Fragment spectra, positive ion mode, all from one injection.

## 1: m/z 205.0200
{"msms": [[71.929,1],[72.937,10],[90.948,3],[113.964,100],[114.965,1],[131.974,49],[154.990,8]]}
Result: Likely inorganic or metal-containing ion. tR 463 s.

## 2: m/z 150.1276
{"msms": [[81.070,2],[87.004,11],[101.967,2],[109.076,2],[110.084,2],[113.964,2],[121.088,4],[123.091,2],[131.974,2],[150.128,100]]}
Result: Best ion formula, uncertain: C10H16N+. tR 464 s.

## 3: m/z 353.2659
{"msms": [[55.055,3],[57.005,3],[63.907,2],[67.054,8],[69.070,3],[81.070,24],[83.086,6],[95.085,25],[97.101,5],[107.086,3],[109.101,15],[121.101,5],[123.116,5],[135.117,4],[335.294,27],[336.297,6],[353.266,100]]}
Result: Small ions: 109.101 C8H13+, 95.085 C7H11+, 83.086 C6H11+, 81.070 C6H9+, 67.054 C5H7+. Formula: undetermined. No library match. tR 465 s.

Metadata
Organism: Rattus norvegicus
MS platform: Q Exactive
Preparation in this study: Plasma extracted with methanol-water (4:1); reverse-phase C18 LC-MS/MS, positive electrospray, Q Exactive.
Time: day 60
Light cycle: circadian disruption
Latitude and longitude as deposited: 40.10 N, 102.50 W
Material: blood plasma
Strain: Sprague-Dawley
Method: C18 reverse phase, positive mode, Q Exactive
Extract: methanol-water (4:1)
Treatment: control diet
Title: ONR Primary - Rat - plasma
MassIVE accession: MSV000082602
